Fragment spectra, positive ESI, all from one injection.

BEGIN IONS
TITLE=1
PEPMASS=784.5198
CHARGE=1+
125.0962 100 C8H13O+
149.0961 70 C10H13O+
107.0859 63 C8H11+
153.0910 39 C9H13O2+
657.4363 35 C39H61O8+
123.0806 34 C8H11O+
717.4572 28 C41H65O10+ loss of CH9NO2
639.4250 28 C39H59O7+
247.1691 21 C16H23O2+
503.3362 21
449.2894 20 C26H41O6+
699.4456 20
135.0805 20 C9H11O+
171.1017 18 C9H15O3+
784.5197 18 C42H74NO12+ precursor
109.0651 15 C7H9O+
81.0704 14 C6H9+
95.0860 13 C7H11+
109.1015 13 C8H13+
137.0961 12 C9H13O+
133.1012 12 C10H13+
93.0703 12 C7H9+
END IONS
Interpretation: [M+NH4]+ of C42H70O12; a weak lead is COC1CC(CC2CCC(C)C(C(C)C(=O)O)O2)OC2(OC(C)(C3CCC(C)(C4OC(C5OC(O)(COC(C)=O)C(C)CC5C)CC4C)O3)CC2C)C1C or something close to it. Confidence 0.52. Retention 13.2 min.
Structure candidates for C42H70O12 [M+NH4]+, most likely first: COC1CC(CC2CCC(C)C(C(C)C(=O)O)O2)OC2(OC(C)(C3CCC(C)(C4OC(C5OC(O)(COC(C)=O)C(C)CC5C)CC4C)O3)CC2C)C1C: 22% | something else: 78%

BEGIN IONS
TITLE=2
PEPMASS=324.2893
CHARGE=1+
324.2898 100 C20H38NO2+ precursor
81.0705 74 C6H9+
95.0860 66 C7H11+
109.1015 31 C8H13+
307.2631 24 C20H35O2+ loss of NH3
306.2791 22 C20H36NO+ loss of H2O
93.0704 20 C7H9+
79.0548 17 C6H7+
83.0861 16 C6H11+
245.2267 15 C18H29+ loss of C2H9NO2
123.1172 14 C9H15+
107.0860 13 C8H11+
91.0547 13 C7H7+
121.1014 13 C9H13+
97.1015 12 C7H13+
133.1014 11 C10H13+
119.0859 10 C9H11+
263.2378 8 C18H31O+ loss of C2H7NO
135.1167 8 C10H15+
161.1323 8 C12H17+
105.0702 8 C8H9+
97.0650 6 C6H9O+
END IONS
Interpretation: Ion C20H38NO2+, likely [M+H]+ of C20H37NO2; structure open. Confidence 0.97. Retention 13.2 min.

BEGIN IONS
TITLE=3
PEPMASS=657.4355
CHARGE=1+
149.0962 100 C10H13O+
107.0859 66 C8H11+
125.0963 47 C8H13O+
123.0807 39 C8H11O+
153.0910 37 C9H13O2+
109.1015 33 C8H13+
150.0995 31
640.4285 21
135.0807 19 C9H11O+
121.1014 18 C9H13+
109.0652 17 C7H9O+
95.0860 17 C7H11+
93.0704 14 C7H9+
119.0858 14 C9H11+
81.0705 13 C6H9+
99.0809 13 C6H11O+
108.0893 13
137.0962 12 C9H13O+
133.1013 12 C10H13+
171.1017 12 C9H15O3+
124.0838 11
126.0997 11
END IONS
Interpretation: [M+H]+ of C39H60O8; a weak lead is C=CC=CCCC1OC2CCC3(C)OC4C(O)CC5(C)OC(CCC=C(C)C(C)=CC=O)C(C)CC5OC4CC3OC2CCC1(C)O or something close to it. Confidence 0.51. Retention 13.3 min.
Structure candidates for C39H60O8 [M+H]+, most likely first: C=CC=CCCC1OC2CCC3(C)OC4C(O)CC5(C)OC(CCC=C(C)C(C)=CC=O)C(C)CC5OC4CC3OC2CCC1(C)O: 15% | C=CC=CCCC1CC(C)(O)CC2OC3CC4OC5CC(C)C(CCC=C(C)C(C)=CC=O)OC5(C)CC(O)C4OC3(C)CCC2O1: 10% | something else: 75%

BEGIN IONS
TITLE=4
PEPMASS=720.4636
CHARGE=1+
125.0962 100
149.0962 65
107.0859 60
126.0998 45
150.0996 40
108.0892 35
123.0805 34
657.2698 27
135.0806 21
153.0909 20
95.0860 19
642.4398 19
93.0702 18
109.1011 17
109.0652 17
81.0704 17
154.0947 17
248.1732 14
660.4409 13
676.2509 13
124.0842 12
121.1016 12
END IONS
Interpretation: By mass alone: 149.0962 C10H13O+, 135.0806 C9H11O+, 125.0962 C8H13O+, 123.0805 C8H11O+, 121.1016 C9H13+, 109.1011 C8H13+, 109.0652 C7H9O+, 107.0859 C8H11+, 95.0860 C7H11+, 93.0702 C7H9+, 81.0704 C6H9+. Retention 13.3 min.

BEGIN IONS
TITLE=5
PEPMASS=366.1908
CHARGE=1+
138.0186 100 C6H4NO3+
242.1022 58 C11H16NO5+
320.1856 40 C18H26NO4+ loss of CH2O2
234.1124 37 C13H16NO3+
366.1909 36 C19H28NO6+ precursor
123.0807 31 C8H11O+
95.0860 17 C7H11+
154.0499 16 C7H8NO3+
156.0291 15 C6H6NO4+
198.1125 15 C10H16NO3+
81.0341 11 C5H5O+
112.0396 10 C5H6NO2+
288.1076 9
202.1074 9 C9H16NO4+
224.0917 7 C11H14NO4+
138.0913 7 C8H12NO+
126.0551 5 C6H8NO2+
174.1124 5 C8H16NO3+
140.0343 5 C6H6NO3+
226.1073 4
348.1806 4
244.1182 3
END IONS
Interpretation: [M+H]+ of C19H27NO6; a weak lead is Harzianic acid, CCCC=CC=CC(O)=C1C(=O)C(CC(O)(C(=O)O)C(C)C)N(C)C1=O or something close to it. Confidence 0.51. Retention 13.3 min.
Structure candidates for C19H27NO6 [M+H]+, most likely first: Harzianic acid, CCCC=CC=CC(O)=C1C(=O)C(CC(O)(C(=O)O)C(C)C)N(C)C1=O: 27% | something else: 73%

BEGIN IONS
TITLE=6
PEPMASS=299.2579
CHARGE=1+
299.2580 100 C18H35O3+ precursor
71.0862 26 C5H11+
95.0860 26 C7H11+
81.0705 20 C6H9+
85.1017 18 C6H13+
83.0861 13 C6H11+
109.1015 12 C8H13+
97.1016 7 C7H13+
243.2318 7 C15H31O2+ loss of C3H4O
123.1170 6 C9H15+
111.1171 5 C8H15+
137.1324 3 C10H17+
89.0602 3
125.1327 2 C9H17+
103.0756 2 C5H11O2+
151.1482 2 C11H19+
85.0654 1 C5H9O+
207.2107 1
135.1170 1
93.0703 1
79.0548 1
99.0807 1
END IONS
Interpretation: Tentatively the lipid MG 15:0 (C18H36O4, [M+H-H2O]+). Confidence 0.56. Retention 13.4 min.

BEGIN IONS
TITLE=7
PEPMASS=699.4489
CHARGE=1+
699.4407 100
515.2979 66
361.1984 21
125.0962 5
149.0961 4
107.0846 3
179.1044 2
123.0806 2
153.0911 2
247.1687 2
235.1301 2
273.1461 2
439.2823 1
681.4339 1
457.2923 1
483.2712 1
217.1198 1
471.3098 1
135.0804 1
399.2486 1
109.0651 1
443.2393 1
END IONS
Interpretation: By mass alone: 149.0961 C10H13O+, 125.0962 C8H13O+. Retention 13.4 min.

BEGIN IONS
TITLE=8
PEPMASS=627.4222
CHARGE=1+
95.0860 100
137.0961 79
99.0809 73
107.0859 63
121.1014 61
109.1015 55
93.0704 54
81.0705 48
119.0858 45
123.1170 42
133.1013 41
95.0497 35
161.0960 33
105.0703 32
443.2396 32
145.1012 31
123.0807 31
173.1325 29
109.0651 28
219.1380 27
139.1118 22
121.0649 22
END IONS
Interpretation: By mass alone: 173.1325 C13H17+, 161.0960 C11H13O+, 145.1012 C11H13+, 139.1118 C9H15O+, 137.0961 C9H13O+, 133.1013 C10H13+, 123.1170 C9H15+, 123.0807 C8H11O+, 121.1014 C9H13+, 121.0649 C8H9O+, 119.0858 C9H11+, 109.1015 C8H13+, 109.0651 C7H9O+, 107.0859 C8H11+, 105.0703 C8H9+, 99.0809 C6H11O+, 95.0860 C7H11+, 95.0497 C6H7O+, 93.0704 C7H9+, 81.0705 C6H9+. Ranked ion formulas (unconfirmed): C33H59N2O9+ 0.15. Retention 13.4 min.

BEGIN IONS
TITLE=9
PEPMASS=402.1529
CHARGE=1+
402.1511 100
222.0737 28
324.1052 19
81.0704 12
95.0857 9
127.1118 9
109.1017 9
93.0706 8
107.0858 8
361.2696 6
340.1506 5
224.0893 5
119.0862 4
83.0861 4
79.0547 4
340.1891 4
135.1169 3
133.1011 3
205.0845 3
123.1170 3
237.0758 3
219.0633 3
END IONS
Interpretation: By mass alone: 135.1169 C10H15+, 133.1011 C10H13+, 127.1118 C8H15O+, 123.1170 C9H15+, 119.0862 C9H11+, 109.1017 C8H13+, 107.0858 C8H11+, 95.0857 C7H11+, 93.0706 C7H9+, 83.0861 C6H11+, 81.0704 C6H9+, 79.0547 C6H7+. Retention 13.4 min.

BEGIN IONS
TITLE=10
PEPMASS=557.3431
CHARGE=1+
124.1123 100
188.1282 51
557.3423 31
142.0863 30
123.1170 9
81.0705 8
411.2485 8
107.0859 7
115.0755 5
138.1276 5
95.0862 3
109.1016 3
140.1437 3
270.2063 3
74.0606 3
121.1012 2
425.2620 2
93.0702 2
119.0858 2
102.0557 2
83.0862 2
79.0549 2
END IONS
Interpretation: Ranked ion formulas (unconfirmed): C28H49N2O9+ 0.57. If C28H49N2O9+: main product ions: 188.1282 C9H18NO3+, 142.0863 C7H12NO2+, 138.1276 C9H16N+, 124.1123 C8H14N+, 123.1170 C9H15+, 115.0755 C6H11O2+, 107.0859 C8H11+, 81.0705 C6H9+. Retention 13.4 min.

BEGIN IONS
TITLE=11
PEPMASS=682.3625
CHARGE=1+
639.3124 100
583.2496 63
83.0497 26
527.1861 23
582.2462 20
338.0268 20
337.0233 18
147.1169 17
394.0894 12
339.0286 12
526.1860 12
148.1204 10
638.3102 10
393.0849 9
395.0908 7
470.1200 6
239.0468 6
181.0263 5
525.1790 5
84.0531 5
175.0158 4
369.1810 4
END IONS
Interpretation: By mass alone: 147.1169 C11H15+, 83.0497 C5H7O+. Retention 13.5 min.

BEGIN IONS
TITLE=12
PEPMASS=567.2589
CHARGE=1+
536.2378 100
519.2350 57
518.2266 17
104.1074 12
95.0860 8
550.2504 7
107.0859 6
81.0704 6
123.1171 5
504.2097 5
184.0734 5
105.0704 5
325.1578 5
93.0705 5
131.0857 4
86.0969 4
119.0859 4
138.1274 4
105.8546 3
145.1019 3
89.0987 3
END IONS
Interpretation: By mass alone: 123.1171 C9H15+, 107.0859 C8H11+, 104.1074 C5H14NO+, 95.0860 C7H11+, 81.0704 C6H9+. Retention 13.5 min.

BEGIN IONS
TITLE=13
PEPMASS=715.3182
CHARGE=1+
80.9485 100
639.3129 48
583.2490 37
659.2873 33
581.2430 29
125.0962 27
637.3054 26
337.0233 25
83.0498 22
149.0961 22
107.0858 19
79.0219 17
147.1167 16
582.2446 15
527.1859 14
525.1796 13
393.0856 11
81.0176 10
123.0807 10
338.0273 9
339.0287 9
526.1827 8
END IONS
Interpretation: By mass alone: 149.0961 C10H13O+, 147.1167 C11H15+, 125.0962 C8H13O+, 123.0807 C8H11O+, 107.0858 C8H11+, 83.0498 C5H7O+. Retention 13.6 min.

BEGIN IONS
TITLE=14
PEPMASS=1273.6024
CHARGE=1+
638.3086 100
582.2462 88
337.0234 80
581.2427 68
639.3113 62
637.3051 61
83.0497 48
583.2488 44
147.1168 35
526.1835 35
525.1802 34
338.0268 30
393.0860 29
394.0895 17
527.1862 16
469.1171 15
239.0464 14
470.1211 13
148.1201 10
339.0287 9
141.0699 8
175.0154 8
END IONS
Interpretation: The ion at 637.3051 would be the monomer if this is a proton-bound dimer. By mass alone: 147.1168 C11H15+, 141.0699 C11H9+, 83.0497 C5H7O+. Retention 13.6 min.

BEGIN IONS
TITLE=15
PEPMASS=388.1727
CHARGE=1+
388.1730 100 C19H27NNaO6+ precursor
310.0896 49
326.1725 44 C18H25NNaO3+ loss of CH2O3
248.0893 35 C11H15NNaO4+
224.0892 12 C9H15NNaO4+
370.1623 11 C19H25NNaO5+ loss of H2O
292.0790 8 C12H15NNaO6+ loss of C7H12
105.0703 8 C8H9+
342.1673 7 C18H25NNaO4+ loss of CH2O2
205.0836 6 C10H14NaO3+
256.0945 6 C13H15NNaO3+
264.0839 5 C11H15NNaO5+
352.1514 3
106.0736 3
215.0678 3 C11H12NaO3+
138.0187 2 C6H4NO3+
178.0845 2 C8H13NNaO2+
196.0947 2 C8H15NNaO3+
257.1024 2
95.0859 2
180.0991 2
81.0706 1
END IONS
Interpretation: Ion formula C19H27NNaO6+; adduct and structure open. Confidence 0.97. Retention 13.6 min.

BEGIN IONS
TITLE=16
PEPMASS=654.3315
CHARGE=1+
639.3116 100 C32H51NO8P2+•
583.2492 74
527.1864 25
338.0269 21 C18H12O3P2+•
337.0238 20 C11H15O8P2+
83.0497 19 C5H7O+
582.2460 18
339.0284 14 C10H15NO8P2+•
147.1168 13 C11H15+
526.1833 12
394.0893 10
395.0906 10
148.1203 9
471.1256 7
393.0856 6
470.1203 6
84.0531 6
91.0549 5 C7H7+
259.1696 4
239.0473 3
240.0513 3
525.1782 3
END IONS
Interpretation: Tentative composition C33H54NO8P2+. This scan alone may not settle the call. Confidence 0.76. Retention 13.6 min.

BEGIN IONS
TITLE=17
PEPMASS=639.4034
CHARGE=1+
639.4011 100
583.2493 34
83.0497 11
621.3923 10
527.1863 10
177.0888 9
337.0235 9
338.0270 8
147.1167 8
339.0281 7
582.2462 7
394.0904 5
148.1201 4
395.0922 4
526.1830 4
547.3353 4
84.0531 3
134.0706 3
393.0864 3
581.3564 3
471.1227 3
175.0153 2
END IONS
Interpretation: By mass alone: 147.1167 C11H15+, 83.0497 C5H7O+. Retention 13.6 min.

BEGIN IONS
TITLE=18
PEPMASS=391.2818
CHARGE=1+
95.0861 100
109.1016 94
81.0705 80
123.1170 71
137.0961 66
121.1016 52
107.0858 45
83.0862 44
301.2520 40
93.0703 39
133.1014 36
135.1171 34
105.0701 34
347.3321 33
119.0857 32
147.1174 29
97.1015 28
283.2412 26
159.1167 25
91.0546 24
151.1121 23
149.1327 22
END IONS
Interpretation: By mass alone: 159.1167 C12H15+, 151.1121 C10H15O+, 149.1327 C11H17+, 147.1174 C11H15+, 137.0961 C9H13O+, 135.1171 C10H15+, 133.1014 C10H13+, 123.1170 C9H15+, 121.1016 C9H13+, 119.0857 C9H11+, 109.1016 C8H13+, 107.0858 C8H11+, 105.0701 C8H9+, 97.1015 C7H13+, 95.0861 C7H11+, 93.0703 C7H9+, 91.0546 C7H7+, 83.0862 C6H11+, 81.0705 C6H9+. Commonly read as 91.0546 (benzyl or tropylium), though other structures fit. Ranked ion formulas (unconfirmed): C22H40NaO4+ 0.10. Retention 13.6 min.

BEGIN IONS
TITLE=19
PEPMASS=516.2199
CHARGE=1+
516.2206 100 C25H35NNaO9+ precursor
224.0893 68 C9H15NNaO4+
178.0839 10 C8H13NNaO2+
187.1093 5 C11H16NaO+
187.0729 5 C10H12NaO2+
151.0366 4 C6H8NaO3+
103.0394 4 C4H7O3+
388.1734 3 C19H27NNaO6+
289.1407 2
110.0216 2
95.0861 2
456.2007 2
87.0447 2
315.1195 2
373.1863 1
125.0212 1
121.0650 1
135.0801 1
196.0941 1
238.0689 1
81.0703 1
131.0702 1
END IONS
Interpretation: Tentative composition C25H35NNaO9+. Confidence 0.63. Retention 13.7 min.

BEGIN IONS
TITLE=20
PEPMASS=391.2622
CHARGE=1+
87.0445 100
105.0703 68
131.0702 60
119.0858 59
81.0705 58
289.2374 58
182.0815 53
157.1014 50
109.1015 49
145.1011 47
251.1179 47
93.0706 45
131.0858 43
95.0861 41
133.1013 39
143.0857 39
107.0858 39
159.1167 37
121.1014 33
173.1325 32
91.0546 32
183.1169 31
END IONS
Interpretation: Ranked ion formulas (unconfirmed): C19H39N2O4S+ 0.62. The first would be C19H38N2O4S as [M+H]+. If C19H39N2O4S+: peaks explained: 289.2374 C16H33O4+, 183.1169 C14H15+, 182.0815 C9H12NO3+, 173.1325 C13H17+, 159.1167 C12H15+, 157.1014 C12H13+, 145.1011 C11H13+, 143.0857 C11H11+, 133.1013 C10H13+, 131.0858 C10H11+, 131.0702 C6H11O3+, 121.1014 C9H13+, 119.0858 C9H11+, 109.1015 C8H13+, 107.0858 C8H11+, 105.0703 C8H9+, 95.0861 C7H11+, 93.0706 C7H9+, 91.0546 C7H7+, 87.0445 C4H7O2+, 81.0705 C6H9+. Retention 13.7 min.

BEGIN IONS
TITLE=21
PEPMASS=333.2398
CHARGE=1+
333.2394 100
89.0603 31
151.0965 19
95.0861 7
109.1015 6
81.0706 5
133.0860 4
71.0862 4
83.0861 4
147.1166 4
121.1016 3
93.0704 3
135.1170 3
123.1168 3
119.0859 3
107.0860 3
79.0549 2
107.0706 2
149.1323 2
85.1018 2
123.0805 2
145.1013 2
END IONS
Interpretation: By mass alone: 135.1170 C10H15+, 133.0860 C6H13O3+, 123.1168 C9H15+, 123.0805 C8H11O+, 121.1016 C9H13+, 119.0859 C9H11+, 109.1015 C8H13+, 107.0860 C8H11+, 107.0706 C4H11O3+, 95.0861 C7H11+, 93.0704 C7H9+, 89.0603 C4H9O2+, 85.1018 C6H13+, 83.0861 C6H11+, 71.0862 C5H11+. Commonly read as 89.0603 (polyethylene glycol unit), though other structures fit. Retention 13.7 min.

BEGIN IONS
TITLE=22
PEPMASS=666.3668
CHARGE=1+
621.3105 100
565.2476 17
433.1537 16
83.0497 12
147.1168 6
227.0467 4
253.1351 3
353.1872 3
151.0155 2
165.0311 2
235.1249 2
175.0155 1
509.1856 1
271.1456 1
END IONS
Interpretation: Precursor loses C2H7N to 621.3105. By mass alone: 147.1168 C11H15+, 83.0497 C5H7O+. Retention 13.7 min.

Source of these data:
Organisms in the study include: Fungi, Bacteria, Eukaryota
Preparation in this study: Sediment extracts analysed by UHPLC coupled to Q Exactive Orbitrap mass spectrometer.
Method: UHPLC Q Exactive Orbitrap
Material: ocean sediment
Dataset: Ocean Sediments
